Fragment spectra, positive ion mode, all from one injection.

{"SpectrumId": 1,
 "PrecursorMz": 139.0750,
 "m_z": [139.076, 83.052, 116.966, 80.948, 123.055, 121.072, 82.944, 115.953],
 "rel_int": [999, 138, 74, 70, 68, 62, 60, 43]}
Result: Tentative composition C8H11O2+. This scan alone may not settle the call. Eluted at 14.2 min.

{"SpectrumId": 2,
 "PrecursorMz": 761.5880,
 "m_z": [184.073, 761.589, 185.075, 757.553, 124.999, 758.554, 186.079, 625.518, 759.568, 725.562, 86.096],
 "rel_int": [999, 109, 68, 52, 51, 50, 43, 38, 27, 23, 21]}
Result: Likely the lipid PC 34:1 (C42H82NO8P, [M+H]+). What was isolated is the M+1 isotope of that ion. Eluted at 14.2 min.

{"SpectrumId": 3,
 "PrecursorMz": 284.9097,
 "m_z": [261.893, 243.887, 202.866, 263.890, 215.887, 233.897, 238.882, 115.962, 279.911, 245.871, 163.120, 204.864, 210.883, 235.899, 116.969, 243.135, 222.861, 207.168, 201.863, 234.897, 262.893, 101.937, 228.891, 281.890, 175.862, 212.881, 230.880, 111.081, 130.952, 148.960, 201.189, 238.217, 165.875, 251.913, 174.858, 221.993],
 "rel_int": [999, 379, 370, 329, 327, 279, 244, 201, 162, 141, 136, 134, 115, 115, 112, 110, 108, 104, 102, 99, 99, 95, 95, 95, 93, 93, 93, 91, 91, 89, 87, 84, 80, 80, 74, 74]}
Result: Reads as inorganic or metal-containing ion. Eluted at 14.2 min.

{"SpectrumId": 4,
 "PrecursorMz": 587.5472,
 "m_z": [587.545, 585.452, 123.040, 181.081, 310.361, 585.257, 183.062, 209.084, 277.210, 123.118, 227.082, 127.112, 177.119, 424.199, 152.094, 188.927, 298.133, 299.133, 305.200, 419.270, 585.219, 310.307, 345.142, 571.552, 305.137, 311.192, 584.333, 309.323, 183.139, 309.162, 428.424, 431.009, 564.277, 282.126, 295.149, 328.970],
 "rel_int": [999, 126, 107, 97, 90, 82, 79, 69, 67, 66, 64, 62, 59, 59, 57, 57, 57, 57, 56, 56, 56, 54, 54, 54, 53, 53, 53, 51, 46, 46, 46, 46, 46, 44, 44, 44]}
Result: Tentative composition C36H72N2NaO2+. This ion alone may not settle the call. Eluted at 14.2 min.

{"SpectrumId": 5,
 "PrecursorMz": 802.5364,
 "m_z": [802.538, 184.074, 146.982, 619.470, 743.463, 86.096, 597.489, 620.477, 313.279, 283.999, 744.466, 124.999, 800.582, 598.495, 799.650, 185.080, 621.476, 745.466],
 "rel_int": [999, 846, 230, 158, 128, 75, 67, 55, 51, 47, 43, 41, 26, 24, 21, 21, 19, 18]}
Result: Ion formula C44H78NNaO8P+; adduct and structure open. Eluted at 14.3 min.

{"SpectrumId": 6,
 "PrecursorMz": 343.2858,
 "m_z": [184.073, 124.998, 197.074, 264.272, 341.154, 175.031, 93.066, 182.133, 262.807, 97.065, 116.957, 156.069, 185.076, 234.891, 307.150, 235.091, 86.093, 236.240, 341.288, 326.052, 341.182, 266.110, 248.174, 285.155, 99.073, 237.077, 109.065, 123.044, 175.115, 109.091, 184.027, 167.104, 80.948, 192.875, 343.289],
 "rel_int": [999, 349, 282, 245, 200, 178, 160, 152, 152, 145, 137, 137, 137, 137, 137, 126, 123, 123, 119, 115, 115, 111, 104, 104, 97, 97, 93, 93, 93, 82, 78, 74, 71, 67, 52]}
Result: Fragments with one fitting formula: 123.044 C7H7O2+, 109.065 C7H9O+. Eluted at 14.3 min.

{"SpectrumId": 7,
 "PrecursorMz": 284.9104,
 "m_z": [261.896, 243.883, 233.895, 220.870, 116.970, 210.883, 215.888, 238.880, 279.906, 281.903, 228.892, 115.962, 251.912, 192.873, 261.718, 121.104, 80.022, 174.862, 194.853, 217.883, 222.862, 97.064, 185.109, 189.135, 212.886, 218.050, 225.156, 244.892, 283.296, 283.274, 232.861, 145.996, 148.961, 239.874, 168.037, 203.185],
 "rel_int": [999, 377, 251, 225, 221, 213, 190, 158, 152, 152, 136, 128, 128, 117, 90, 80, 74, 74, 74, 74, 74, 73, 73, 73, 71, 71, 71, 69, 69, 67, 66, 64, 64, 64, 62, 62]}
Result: Reads as inorganic or metal-containing ion. Eluted at 14.3 min.

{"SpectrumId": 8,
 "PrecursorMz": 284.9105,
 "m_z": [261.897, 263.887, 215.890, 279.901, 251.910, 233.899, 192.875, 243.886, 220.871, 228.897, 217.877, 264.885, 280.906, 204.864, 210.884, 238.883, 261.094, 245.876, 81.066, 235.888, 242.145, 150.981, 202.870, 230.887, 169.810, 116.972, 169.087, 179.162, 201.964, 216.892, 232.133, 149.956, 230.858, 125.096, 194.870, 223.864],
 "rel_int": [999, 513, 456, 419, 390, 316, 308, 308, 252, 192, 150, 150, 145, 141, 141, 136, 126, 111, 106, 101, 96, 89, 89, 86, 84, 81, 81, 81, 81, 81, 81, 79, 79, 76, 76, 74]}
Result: Reads as inorganic or metal-containing ion. Eluted at 14.3 min.

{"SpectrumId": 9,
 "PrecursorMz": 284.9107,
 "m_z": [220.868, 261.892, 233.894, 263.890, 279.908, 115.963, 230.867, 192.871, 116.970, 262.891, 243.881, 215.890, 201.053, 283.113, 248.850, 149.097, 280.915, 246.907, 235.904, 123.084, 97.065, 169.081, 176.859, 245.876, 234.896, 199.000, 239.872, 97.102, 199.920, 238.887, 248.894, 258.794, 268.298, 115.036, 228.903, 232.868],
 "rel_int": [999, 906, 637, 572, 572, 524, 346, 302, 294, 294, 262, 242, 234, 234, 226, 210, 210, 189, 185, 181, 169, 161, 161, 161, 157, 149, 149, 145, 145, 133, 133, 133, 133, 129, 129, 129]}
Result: Reads as inorganic or metal-containing ion. Eluted at 14.3 min.

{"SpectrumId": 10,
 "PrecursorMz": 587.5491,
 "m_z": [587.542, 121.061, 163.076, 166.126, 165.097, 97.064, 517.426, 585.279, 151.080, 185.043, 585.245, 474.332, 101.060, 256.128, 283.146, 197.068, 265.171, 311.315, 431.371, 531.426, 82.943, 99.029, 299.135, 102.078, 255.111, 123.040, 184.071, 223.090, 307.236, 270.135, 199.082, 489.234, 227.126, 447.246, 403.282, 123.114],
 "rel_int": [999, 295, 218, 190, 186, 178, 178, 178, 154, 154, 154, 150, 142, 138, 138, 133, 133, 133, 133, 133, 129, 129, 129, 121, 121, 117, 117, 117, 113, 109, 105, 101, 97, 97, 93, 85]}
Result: Fragments with one fitting formula: 101.060 C5H9O2+, 97.064 C6H9O+. Eluted at 14.4 min.

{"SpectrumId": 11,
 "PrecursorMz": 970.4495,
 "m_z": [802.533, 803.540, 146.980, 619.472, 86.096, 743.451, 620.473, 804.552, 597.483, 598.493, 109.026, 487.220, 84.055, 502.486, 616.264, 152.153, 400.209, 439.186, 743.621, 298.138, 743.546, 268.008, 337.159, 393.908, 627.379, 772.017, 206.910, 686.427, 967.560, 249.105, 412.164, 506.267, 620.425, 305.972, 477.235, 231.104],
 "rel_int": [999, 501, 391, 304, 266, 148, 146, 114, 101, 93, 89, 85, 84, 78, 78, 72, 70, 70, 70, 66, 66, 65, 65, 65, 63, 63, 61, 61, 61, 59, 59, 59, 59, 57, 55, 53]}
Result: Fragments with one fitting formula: 86.096 C5H12N+, 84.055 C3H6N3+. Possible markers: 86.096 (leucine or isoleucine immonium). Eluted at 14.4 min.

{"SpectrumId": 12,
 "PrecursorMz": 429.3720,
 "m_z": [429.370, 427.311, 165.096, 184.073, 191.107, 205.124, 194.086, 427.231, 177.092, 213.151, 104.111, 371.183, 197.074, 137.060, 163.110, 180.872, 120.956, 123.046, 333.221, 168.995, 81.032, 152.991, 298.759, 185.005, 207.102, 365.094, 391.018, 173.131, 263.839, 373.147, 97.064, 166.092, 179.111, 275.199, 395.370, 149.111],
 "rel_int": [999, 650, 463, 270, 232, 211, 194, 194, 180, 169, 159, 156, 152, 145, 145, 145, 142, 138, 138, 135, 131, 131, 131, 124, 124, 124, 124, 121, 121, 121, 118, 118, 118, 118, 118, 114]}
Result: Fragments with one fitting formula: 137.060 C8H9O2+, 97.064 C6H9O+. Eluted at 14.4 min.

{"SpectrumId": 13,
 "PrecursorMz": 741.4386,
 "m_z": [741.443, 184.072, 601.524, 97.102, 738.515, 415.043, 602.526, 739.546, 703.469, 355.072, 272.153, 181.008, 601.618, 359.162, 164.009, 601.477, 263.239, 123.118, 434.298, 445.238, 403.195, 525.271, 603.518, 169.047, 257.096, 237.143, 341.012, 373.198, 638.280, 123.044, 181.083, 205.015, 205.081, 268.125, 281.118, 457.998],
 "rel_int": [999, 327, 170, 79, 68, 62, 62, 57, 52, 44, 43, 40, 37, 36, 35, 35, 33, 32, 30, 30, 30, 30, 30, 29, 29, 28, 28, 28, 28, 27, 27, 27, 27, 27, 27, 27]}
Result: Fragments with one fitting formula: 123.044 C7H7O2+. Eluted at 14.4 min.

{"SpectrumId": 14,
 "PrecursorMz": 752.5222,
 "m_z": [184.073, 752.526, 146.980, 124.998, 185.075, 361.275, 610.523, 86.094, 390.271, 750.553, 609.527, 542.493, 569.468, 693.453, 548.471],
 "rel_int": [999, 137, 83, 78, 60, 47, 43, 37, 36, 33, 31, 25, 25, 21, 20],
 "ion": ["C5H15NO4P+", "C42H75NO8P+ precursor", "", "", "", "", "", "", "", "", "", "", "", "", ""]}
Result: Ion C42H75NO8P+, likely [M+H]+ of C42H74NO8P; structure open. Class: Glycerophospholipids. This scan alone may not settle the call. Eluted at 14.4 min.

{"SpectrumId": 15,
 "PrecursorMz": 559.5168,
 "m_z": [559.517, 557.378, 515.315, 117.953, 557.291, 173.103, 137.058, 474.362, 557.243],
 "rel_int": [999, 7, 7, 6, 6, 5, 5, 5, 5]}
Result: Tentative composition C34H68N2NaO2+. This ion alone may not settle the call. Eluted at 14.5 min.

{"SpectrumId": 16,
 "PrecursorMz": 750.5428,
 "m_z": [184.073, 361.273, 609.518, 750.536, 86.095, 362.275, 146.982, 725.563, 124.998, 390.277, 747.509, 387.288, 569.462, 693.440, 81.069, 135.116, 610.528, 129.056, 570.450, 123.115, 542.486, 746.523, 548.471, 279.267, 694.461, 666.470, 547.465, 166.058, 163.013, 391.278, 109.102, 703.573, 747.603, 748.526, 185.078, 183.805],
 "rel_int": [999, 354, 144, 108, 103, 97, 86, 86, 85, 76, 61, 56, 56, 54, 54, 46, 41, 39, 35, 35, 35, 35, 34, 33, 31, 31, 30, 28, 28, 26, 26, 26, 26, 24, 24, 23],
 "ion": ["C5H15NO4P+", "C23H37O3+", "", "C43H77NO7P+ precursor", "", "", "", "", "", "", "", "C25H39O3+", "", "", "C6H9+", "C10H15+", "", "", "", "", "", "", "", "", "", "", "", "", "", "", "", "", "", "", "", ""]}
Result: Ion formula C43H77NO7P+; adduct and structure open. Class: Glycerophospholipids. This scan alone may not settle the call. Eluted at 14.5 min.

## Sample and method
Organism or sample type: Homo sapiens
Acquired on: maXis 4G
Preparation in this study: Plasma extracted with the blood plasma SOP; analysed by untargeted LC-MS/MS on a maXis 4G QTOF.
Clinical group: healthy
Material: blood plasma
Project: Nobel twin study blood plasma
